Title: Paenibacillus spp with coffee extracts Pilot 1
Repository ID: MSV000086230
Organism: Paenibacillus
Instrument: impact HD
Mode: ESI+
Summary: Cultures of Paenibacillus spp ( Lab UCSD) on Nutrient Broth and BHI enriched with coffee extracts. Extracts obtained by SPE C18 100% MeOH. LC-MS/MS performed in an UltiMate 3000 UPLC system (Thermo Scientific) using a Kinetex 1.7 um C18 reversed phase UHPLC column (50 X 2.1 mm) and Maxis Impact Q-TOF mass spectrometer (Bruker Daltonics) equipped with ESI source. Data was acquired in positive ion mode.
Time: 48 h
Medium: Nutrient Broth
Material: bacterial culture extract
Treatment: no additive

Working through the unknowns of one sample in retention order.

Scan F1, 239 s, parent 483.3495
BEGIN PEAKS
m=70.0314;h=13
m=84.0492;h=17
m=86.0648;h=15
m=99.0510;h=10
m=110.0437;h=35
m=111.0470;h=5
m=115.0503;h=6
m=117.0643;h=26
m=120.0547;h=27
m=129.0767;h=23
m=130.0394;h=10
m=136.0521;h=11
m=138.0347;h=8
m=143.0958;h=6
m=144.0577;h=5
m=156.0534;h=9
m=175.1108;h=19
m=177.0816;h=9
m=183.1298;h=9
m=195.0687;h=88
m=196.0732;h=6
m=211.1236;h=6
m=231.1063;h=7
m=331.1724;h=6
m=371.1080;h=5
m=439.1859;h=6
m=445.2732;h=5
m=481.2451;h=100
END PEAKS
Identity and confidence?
Ion formula probably C31H47O4+. A better scan would help confirm this. Much of the strong signal is not assigned to this ion.

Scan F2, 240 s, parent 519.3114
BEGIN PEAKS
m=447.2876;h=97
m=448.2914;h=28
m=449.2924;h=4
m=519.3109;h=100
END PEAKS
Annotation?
C31H44NaO5+; most likely C31H44O5 as [M+Na]+. No structure assigned. A better scan would help confirm this. (p = 0.72)

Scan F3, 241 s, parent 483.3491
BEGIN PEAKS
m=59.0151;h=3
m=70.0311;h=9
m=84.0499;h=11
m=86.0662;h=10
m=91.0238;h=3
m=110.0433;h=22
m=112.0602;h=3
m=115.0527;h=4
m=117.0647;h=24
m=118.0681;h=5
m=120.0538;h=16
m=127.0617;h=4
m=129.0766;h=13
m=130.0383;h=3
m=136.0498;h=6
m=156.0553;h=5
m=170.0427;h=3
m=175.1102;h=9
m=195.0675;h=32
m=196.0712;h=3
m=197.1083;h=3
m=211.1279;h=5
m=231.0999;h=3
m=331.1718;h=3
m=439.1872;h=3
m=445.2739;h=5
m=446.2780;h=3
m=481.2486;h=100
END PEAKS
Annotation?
Ion formula probably C31H47O4+. A better scan would help confirm this. Much of the strong signal is not assigned to this ion.

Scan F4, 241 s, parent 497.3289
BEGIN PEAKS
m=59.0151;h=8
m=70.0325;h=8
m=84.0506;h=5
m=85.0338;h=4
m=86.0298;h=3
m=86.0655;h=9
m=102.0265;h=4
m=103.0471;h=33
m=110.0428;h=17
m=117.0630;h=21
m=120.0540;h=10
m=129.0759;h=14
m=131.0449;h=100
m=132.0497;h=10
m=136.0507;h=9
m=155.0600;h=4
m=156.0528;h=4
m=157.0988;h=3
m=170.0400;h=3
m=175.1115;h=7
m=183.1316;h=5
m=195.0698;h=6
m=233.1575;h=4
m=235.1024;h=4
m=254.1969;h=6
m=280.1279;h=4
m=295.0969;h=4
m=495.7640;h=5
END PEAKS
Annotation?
Ion formula probably C31H45O5+. This ion alone may not settle the call. Much of the strong signal is not assigned to this ion.

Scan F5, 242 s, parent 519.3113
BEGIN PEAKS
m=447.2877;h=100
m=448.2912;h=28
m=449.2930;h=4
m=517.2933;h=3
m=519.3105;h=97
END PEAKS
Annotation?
C31H44NaO5+; most likely C31H44O5 as [M+Na]+. No structure assigned. Likely class: Prenol lipids. A better scan would help confirm this. (p = 0.74)

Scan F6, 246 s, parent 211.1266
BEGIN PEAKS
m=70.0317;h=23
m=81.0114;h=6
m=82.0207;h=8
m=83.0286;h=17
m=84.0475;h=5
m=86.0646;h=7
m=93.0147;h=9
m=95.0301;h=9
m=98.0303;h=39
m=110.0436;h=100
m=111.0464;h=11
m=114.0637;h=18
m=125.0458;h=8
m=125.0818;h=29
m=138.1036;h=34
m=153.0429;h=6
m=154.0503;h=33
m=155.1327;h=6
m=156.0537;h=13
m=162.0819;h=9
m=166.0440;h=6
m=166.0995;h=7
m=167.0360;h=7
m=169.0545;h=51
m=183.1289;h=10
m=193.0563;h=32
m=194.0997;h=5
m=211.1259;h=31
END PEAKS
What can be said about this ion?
Unknown.

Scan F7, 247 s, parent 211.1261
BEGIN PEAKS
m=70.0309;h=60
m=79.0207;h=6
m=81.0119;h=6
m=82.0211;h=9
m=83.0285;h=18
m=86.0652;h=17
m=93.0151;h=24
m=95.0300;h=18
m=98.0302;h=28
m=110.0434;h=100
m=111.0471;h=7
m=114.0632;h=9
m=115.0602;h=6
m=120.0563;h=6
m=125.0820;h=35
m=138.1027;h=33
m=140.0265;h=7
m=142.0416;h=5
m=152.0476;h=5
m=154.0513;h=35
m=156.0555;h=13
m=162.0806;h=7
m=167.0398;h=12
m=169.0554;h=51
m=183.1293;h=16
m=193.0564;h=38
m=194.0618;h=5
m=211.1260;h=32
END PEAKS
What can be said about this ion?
Unknown.

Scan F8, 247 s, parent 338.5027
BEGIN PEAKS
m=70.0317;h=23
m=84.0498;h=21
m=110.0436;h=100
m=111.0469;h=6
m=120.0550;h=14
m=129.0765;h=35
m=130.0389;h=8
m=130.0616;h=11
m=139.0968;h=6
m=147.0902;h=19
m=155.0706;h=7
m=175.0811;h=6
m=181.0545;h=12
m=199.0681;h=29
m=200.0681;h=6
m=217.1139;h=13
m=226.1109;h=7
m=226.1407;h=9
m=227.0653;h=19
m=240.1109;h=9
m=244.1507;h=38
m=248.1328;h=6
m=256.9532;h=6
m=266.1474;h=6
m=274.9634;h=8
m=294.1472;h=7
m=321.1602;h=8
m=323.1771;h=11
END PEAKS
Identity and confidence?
Fragments with one fitting formula: 120.0550 C6H6N3+.

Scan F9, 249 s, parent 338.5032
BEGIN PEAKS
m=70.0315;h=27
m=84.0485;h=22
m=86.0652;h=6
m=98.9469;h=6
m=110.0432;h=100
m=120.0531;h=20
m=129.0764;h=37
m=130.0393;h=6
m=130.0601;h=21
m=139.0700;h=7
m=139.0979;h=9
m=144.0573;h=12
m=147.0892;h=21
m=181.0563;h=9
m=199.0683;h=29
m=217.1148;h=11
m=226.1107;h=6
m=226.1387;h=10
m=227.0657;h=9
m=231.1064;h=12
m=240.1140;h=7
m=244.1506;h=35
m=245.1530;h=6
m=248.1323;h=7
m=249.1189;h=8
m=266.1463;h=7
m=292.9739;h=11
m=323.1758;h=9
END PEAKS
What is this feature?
Fragments with one fitting formula: 130.0393 C7H4N3+.

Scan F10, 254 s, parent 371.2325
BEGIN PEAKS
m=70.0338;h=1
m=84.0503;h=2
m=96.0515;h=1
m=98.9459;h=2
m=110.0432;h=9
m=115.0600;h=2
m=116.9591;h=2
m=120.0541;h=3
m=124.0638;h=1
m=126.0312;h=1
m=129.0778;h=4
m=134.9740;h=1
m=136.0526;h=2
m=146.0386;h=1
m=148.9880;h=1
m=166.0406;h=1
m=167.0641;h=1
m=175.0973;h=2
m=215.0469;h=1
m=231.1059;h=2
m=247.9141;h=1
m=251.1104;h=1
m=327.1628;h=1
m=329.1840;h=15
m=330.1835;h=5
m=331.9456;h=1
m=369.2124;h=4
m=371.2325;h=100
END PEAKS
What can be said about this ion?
Losses from the precursor: C3H6 to 329.1840.

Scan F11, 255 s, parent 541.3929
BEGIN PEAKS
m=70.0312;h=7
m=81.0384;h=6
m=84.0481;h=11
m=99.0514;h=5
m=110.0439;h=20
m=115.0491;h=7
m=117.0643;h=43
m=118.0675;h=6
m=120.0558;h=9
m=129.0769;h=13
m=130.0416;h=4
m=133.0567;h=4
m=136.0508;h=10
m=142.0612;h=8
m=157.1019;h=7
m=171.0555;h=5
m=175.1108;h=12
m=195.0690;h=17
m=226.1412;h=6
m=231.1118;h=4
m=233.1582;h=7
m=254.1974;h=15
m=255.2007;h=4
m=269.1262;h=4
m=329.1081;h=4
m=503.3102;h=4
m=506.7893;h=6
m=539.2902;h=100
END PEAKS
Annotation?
Fragments with one fitting formula: 157.1019 C12H13+, 142.0612 C5H8N3O2+.

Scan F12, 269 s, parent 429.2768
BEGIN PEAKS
m=70.0322;h=1
m=84.0485;h=1
m=110.0434;h=2
m=120.0529;h=1
m=129.0770;h=1
m=231.1067;h=1
m=387.2282;h=12 C22H31N2O4+ (loss of C3H6)
m=388.2307;h=3
m=389.2268;h=1
m=427.2606;h=1
m=429.2756;h=100 C25H37N2O4+ precursor
END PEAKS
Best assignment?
Ion formula probably C25H37N2O4+. (p = 0.60)

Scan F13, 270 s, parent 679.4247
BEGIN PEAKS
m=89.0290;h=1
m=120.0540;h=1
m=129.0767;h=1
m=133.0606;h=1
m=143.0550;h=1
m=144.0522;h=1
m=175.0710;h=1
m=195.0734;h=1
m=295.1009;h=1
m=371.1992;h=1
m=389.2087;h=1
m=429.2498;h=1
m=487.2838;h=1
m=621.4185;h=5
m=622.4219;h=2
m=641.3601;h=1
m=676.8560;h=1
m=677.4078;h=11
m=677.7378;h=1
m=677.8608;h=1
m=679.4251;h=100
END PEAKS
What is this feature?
Ion formula probably C32H64NaO13+.

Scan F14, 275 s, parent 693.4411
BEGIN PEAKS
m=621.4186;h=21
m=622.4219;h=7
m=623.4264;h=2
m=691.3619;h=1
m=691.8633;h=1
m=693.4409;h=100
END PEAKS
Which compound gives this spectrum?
[M+Na]+ of C33H66O13; probably CCCCCCCCCCOCCOCCOCCOCCOCCOCCOCCOCCOCCOCCOCCC(=O)O or a near isomer. (p = 0.71)

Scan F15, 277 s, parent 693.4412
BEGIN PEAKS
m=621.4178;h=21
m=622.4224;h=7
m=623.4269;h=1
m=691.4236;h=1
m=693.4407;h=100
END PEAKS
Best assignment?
[M+Na]+ of C33H66O13; probably CCCCCCCCCCOCCOCCOCCOCCOCCOCCOCCOCCOCCOCCOCCC(=O)O or a near isomer. (p = 0.71)

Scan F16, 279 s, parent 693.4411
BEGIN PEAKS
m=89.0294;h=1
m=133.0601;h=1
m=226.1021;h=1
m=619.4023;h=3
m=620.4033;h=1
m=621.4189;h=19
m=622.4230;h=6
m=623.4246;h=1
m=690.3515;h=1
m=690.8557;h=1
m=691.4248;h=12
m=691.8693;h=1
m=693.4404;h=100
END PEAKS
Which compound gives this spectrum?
Tentatively CCCCCCCCCCOCCOCCOCCOCCOCCOCCOCCOCCOCCOCCOCCC(=O)O or a related isomer (C33H66O13, [M+Na]+). (p = 0.56)

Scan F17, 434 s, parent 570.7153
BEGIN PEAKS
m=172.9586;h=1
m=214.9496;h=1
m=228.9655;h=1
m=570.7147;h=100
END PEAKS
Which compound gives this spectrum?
Likely inorganic or metal-containing ion. A better scan would help confirm this. (p = 0.78)

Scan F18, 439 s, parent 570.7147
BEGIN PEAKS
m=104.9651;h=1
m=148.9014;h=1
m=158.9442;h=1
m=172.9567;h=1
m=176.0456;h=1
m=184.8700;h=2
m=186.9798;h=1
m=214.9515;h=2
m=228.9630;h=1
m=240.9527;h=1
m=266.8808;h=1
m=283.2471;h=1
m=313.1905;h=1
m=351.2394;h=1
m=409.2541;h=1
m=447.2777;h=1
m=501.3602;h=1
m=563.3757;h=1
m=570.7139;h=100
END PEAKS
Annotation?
Likely inorganic or metal-containing ion. A better scan would help confirm this. (p = 0.78)

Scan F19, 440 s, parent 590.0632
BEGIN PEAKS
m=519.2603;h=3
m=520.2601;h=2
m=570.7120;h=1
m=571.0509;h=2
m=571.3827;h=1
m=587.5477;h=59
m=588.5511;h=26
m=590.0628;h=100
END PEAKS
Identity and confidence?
Likely inorganic or metal-containing ion. A better scan would help confirm this. (p = 0.78)
